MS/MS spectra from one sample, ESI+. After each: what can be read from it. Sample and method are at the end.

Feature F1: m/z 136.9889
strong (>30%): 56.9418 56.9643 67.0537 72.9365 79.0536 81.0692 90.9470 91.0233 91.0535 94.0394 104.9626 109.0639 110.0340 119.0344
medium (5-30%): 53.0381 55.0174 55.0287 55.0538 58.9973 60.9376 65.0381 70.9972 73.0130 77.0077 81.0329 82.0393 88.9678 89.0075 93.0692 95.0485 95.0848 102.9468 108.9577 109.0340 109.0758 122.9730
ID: Reads as iron adduct ion (FeC2H9O3+). Confidence 0.97. RT = 622 s

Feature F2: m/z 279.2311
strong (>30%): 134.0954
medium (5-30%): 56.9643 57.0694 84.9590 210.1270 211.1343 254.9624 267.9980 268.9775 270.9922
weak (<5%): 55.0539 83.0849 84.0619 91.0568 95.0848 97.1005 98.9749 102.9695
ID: Tentative composition C18H31O2+. A better scan would help confirm this. Some main peaks are unassigned, so the spectrum may be mixed. RT = 618 s

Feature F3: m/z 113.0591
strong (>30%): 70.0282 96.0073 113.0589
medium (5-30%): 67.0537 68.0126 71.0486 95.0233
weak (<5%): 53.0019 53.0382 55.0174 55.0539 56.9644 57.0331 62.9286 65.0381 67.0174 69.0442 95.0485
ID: Ion C6H9O2+, likely [M+H]+ of C6H8O2; structure open. Some main peaks are unassigned, so the spectrum may be mixed. RT = 619 s

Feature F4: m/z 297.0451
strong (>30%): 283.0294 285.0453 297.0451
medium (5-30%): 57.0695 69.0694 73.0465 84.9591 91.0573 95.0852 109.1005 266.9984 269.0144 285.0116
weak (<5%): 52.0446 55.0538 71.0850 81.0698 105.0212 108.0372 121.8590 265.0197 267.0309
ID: Fragments with one fitting formula: 95.0852 C7H11+, 69.0694 C5H9+, 57.0695 C4H9+. No formula scored well. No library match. RT = 621 s

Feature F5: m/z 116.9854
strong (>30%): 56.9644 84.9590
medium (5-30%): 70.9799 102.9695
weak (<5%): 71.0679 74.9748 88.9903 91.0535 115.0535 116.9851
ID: Reads as inorganic or metal-containing ion. Confidence 0.80. RT = 623 s

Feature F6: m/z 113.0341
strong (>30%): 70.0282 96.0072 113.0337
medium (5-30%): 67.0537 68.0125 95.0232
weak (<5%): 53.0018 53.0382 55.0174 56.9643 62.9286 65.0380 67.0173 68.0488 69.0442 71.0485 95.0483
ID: Tentatively Uracil, O=c1cc[nH]c(=O)[nH]1 (C4H4N2O2, [M+H]+). Class: Diazines. Confidence 0.61. RT = 622 s.
Annotated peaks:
68.0125 C3H2NO+ (CH3NO lost)
70.0282 C3H4NO+ (HNCO lost)
95.0232 C4H3N2O+ (H2O lost)
96.0072 C4H2NO2+ (NH3 lost)
113.0337 C4H5N2O2+ (precursor)
Ranked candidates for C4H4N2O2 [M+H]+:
Uracil, O=c1cc[nH]c(=O)[nH]1 (61%)
not listed (39%)

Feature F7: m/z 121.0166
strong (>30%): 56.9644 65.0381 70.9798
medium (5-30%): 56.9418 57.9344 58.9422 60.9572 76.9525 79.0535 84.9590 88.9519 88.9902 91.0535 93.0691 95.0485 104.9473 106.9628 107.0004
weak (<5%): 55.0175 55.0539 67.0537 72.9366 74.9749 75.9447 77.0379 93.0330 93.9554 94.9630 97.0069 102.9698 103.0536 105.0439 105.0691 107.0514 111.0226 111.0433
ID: Reads as calcium adduct ion (CaC2H9O3+). Confidence 0.84. RT = 622 s

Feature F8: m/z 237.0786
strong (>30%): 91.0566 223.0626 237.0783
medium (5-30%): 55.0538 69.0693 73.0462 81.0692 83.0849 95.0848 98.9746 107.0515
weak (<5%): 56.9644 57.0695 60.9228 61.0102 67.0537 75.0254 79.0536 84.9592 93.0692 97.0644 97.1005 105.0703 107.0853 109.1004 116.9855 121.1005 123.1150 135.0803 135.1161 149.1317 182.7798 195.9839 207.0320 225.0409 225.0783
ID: Reads as siloxane background ion. Confidence 0.95. RT = 623 s

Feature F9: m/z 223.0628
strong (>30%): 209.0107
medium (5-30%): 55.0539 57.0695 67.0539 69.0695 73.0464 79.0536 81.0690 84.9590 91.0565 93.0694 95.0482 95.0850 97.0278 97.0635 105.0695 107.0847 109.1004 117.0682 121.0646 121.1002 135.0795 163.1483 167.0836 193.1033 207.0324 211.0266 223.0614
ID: Reads as calcium adduct ion (CaC10H15O3+). A better scan would help confirm this. Confidence 0.69. RT = 619 s

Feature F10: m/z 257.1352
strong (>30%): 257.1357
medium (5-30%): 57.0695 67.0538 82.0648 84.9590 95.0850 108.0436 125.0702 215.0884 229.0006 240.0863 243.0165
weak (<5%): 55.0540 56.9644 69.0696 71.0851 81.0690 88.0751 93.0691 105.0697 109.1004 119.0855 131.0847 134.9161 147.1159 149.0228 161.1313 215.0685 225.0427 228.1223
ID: Losses from the precursor: C3H6 to 215.0884. Fragments with one fitting formula: 147.1159 C11H15+, 131.0847 C10H11+, 125.0702 C6H9N2O+, 108.0436 C6H6NO+, 95.0850 C7H11+, 93.0691 C7H9+, 88.0751 C4H10NO+, 82.0648 C5H8N+, 81.0690 C6H9+, 71.0851 C5H11+, 69.0696 C5H9+, 67.0538 C5H7+, 57.0695 C4H9+, 55.0540 C4H7+. No formula scored well. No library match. RT = 618 s

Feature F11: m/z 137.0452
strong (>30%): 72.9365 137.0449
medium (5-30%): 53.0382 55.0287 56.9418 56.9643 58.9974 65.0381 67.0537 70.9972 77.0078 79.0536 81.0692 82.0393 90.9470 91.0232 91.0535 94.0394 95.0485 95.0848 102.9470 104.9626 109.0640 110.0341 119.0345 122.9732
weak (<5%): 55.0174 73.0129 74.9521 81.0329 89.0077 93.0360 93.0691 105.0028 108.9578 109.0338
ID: Composition C5H5N4O+; not identified further. Some main peaks are unassigned, so the spectrum may be mixed. RT = 618 s

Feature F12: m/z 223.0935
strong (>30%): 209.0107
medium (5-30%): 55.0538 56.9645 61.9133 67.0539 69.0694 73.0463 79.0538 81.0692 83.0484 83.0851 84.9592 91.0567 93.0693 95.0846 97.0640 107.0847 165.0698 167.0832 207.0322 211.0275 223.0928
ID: Ion C10H16NaO4+, likely [M+Na]+ of C10H16O4; structure open. Some main peaks are unassigned, so the spectrum may be mixed. RT = 623 s

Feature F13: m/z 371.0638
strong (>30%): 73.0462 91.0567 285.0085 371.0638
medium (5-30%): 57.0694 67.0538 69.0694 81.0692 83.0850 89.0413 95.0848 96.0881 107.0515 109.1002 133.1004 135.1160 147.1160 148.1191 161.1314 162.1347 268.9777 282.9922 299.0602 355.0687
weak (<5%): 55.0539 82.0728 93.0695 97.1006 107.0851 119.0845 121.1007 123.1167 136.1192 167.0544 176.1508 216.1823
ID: Reads as siloxane background ion. Confidence 0.95. RT = 620 s

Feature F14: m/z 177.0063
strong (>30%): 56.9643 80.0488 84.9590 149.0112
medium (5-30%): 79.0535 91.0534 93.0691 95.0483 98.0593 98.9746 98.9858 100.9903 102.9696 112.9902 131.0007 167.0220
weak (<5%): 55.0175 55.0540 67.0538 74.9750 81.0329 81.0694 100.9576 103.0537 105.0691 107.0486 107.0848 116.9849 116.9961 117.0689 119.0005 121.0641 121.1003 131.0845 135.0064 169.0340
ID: Reads as calcium adduct ion (CaC4H9O5+). Confidence 0.90. RT = 622 s

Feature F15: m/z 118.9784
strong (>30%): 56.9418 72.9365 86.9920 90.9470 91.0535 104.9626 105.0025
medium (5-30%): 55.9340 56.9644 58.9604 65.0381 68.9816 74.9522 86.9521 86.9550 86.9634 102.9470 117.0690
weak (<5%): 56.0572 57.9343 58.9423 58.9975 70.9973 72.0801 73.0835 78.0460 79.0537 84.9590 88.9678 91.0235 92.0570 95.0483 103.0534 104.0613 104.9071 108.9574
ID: Reads as iron adduct ion (FeC2H7O2+). Confidence 0.97. RT = 619 s

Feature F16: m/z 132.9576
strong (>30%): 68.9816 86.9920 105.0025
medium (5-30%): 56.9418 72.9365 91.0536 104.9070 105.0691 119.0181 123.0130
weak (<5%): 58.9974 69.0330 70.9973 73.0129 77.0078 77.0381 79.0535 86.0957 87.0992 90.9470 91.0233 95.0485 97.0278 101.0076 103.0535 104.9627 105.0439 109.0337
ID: No formula scored well. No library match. RT = 620 s

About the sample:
Mass spectrometer: Orbitrap Fusion Lumos
This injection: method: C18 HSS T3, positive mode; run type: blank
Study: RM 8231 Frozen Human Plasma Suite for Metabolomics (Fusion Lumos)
